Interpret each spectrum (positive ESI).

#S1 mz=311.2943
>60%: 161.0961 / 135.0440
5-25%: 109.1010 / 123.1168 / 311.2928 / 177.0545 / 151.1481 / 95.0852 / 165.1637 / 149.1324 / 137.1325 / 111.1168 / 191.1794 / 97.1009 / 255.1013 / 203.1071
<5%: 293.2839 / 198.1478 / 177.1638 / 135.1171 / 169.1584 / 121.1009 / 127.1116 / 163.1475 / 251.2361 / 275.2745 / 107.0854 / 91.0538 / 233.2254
Likely formula C20H38O2 ([M+H]+, ion C20H39O2+). RT = 21.1 min

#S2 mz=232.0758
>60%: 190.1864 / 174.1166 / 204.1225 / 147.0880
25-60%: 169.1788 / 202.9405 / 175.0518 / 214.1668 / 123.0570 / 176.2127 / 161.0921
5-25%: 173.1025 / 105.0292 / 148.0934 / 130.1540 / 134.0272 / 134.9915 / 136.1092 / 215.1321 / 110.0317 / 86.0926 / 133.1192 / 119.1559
Ion formula C16H10NO+; adduct and structure open. A better scan would help confirm this. Much of the strong signal is not assigned to this ion. RT = 20.7 min

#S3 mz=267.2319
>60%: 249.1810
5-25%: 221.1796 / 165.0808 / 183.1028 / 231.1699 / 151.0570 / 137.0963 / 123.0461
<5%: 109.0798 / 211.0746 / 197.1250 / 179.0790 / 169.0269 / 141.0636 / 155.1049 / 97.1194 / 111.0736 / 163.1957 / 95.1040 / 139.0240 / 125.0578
Ion formula C17H31O2+; adduct and structure open. A better scan would help confirm this. Much of the strong signal is not assigned to this ion. RT = 20.2 min

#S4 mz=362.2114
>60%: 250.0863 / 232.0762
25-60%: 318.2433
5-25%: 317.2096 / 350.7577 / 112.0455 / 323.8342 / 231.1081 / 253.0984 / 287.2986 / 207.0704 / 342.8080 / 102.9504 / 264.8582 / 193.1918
Tentatively Octocrylene, CCCCC(CC)COC(=O)C(C#N)=C(c1ccccc1)c1ccccc1 (C24H27NO2, [M+H]+). Class: Benzene and substituted derivatives. A better scan would help confirm this. Confidence 0.61. RT = 20.9 min.
Possible structures for C24H27NO2 [M+H]+ (probability): Octocrylene, CCCCC(CC)COC(=O)C(C#N)=C(c1ccccc1)c1ccccc1 (0.61); not listed (0.39)

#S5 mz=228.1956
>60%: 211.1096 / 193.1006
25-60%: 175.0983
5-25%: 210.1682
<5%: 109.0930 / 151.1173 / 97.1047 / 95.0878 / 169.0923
Ion formula C13H26NO2+; adduct and structure open. A better scan would help confirm this. Much of the strong signal is not assigned to this ion. RT = 21.3 min

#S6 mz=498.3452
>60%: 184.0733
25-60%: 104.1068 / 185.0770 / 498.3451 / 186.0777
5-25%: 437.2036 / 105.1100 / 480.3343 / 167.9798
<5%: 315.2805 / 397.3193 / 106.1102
Mass differences fit H2O to 480.3343. Fragments with one fitting formula: 104.1068 C5H14NO+. Often a marker: 104.1068 (choline); isomers are possible. No confident formula. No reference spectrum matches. RT = 20.4 min

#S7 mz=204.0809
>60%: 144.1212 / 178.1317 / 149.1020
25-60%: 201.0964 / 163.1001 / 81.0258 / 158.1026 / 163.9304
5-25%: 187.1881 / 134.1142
Best ion formula, uncertain: C15H10N+. A better scan would help confirm this. RT = 20.8 min

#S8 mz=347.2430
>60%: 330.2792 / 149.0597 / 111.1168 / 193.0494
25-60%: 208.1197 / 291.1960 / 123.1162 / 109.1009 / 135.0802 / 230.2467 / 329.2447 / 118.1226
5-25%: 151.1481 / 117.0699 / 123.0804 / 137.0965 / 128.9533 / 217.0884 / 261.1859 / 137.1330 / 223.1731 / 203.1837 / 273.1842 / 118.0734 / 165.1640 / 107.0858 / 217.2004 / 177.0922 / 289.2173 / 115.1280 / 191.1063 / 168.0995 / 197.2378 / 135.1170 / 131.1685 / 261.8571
Fragments with one fitting formula: 135.0802 C9H11O+, 123.1162 C9H15+, 118.1226 C6H16NO+, 111.1168 C8H15+, 109.1009 C8H13+. No confident formula. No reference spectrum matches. RT = 19.7 min

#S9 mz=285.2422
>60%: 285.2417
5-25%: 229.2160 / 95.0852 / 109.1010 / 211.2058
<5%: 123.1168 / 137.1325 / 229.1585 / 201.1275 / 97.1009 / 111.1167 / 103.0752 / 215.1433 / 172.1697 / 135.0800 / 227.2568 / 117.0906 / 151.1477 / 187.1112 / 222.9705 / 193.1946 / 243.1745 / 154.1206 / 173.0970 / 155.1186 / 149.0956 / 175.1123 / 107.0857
A weak lead: MG 14:0, C17H34O4, [M+H-H2O]+. Confidence 0.59. RT = 20.4 min

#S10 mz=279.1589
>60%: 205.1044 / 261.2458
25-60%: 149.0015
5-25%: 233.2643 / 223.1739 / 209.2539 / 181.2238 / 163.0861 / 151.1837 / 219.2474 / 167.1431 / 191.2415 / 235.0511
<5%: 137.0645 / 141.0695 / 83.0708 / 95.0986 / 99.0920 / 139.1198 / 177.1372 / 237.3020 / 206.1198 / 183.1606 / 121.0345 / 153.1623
Ion formula C16H23O4+; adduct and structure open. A better scan would help confirm this. Much of the strong signal is not assigned to this ion. RT = 20.2 min

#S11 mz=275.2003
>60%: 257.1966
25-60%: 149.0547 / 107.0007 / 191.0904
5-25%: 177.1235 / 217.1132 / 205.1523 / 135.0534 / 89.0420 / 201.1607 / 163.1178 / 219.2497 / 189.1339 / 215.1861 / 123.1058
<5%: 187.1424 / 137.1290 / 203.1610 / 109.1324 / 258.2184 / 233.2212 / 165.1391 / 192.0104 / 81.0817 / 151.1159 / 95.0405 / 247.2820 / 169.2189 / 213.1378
Ion formula C18H27O2+; adduct and structure open. A better scan would help confirm this. Much of the strong signal is not assigned to this ion. RT = 19.9 min

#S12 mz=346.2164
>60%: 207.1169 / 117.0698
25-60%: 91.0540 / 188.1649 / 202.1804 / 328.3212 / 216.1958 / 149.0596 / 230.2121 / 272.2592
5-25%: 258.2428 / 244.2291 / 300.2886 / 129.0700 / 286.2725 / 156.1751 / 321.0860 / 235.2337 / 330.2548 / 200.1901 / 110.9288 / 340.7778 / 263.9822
Fragments with one fitting formula: 156.1751 C10H22N+, 129.0700 C10H9+, 117.0698 C9H9+, 91.0540 C7H7+. Often a marker: 91.0540 (benzyl or tropylium); isomers are possible. Ranked ion formulas (unconfirmed): C24H28NO+ (score 0.23, explains 32%). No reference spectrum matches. RT = 19.8 min

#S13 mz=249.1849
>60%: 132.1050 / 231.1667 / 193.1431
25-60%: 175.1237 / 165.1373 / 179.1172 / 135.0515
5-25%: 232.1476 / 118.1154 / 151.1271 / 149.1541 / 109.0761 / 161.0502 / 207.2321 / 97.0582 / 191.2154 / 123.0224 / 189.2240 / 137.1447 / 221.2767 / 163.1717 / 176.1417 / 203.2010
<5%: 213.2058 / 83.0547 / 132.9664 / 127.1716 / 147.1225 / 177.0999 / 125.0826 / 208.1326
Ion formula C16H25O2+; adduct and structure open. A better scan would help confirm this. Much of the strong signal is not assigned to this ion. RT = 21.1 min

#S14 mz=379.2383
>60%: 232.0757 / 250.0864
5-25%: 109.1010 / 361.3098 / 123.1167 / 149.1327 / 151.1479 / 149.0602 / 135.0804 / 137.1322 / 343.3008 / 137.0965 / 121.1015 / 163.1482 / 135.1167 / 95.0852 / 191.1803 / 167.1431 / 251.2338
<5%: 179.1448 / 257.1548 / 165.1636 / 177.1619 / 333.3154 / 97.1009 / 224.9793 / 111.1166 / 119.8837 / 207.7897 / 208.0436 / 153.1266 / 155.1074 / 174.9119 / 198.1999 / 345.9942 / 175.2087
Tentatively Octocrylene, CCCCC(CC)COC(=O)C(C#N)=C(c1ccccc1)c1ccccc1 (C24H27NO2, [M+NH4]+). Confidence 0.70. RT = 20.7 min.
Possible structures for C24H27NO2 [M+NH4]+ (probability): Octocrylene, CCCCC(CC)COC(=O)C(C#N)=C(c1ccccc1)c1ccccc1 (0.70); octan-2-yl 2-cyano-3,3-diphenylprop-2-enoate, CCCCCCC(C)OC(=O)C(C#N)=C(c1ccccc1)c1ccccc1 (0.14); octyl 2-cyano-3,3-diphenylprop-2-enoate, CCCCCCCCOC(=O)C(C#N)=C(c1ccccc1)c1ccccc1 (0.03); not listed (0.13)

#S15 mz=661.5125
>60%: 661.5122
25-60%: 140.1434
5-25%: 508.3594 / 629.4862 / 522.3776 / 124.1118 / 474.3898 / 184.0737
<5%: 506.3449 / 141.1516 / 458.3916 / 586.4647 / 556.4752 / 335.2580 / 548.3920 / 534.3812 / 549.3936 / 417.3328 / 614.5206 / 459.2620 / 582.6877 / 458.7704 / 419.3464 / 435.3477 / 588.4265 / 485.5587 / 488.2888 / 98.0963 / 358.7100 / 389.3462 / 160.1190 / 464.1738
Mass differences fit CH4O to 629.4862. Fragments with one fitting formula: 140.1434 C9H18N+, 124.1118 C8H14N+. No confident formula. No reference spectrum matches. RT = 20.6 min

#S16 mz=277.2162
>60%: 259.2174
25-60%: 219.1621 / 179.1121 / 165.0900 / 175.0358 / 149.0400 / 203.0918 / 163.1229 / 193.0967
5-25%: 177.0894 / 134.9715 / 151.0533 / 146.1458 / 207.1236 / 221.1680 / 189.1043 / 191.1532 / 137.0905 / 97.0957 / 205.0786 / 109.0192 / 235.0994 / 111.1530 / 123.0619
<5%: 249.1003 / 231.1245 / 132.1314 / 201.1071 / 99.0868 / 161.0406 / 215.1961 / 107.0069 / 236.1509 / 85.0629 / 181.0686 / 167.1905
Ion formula C18H29O2+; adduct and structure open. A better scan would help confirm this. Much of the strong signal is not assigned to this ion. RT = 20.9 min

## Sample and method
Organism: Homo sapiens
MS platform: LTQ Orbitrap Velos
Treatment: icMERS-CoV infection
Method: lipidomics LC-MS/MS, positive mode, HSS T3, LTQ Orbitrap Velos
Material: primary lung fibroblasts
Time: 0 h
Data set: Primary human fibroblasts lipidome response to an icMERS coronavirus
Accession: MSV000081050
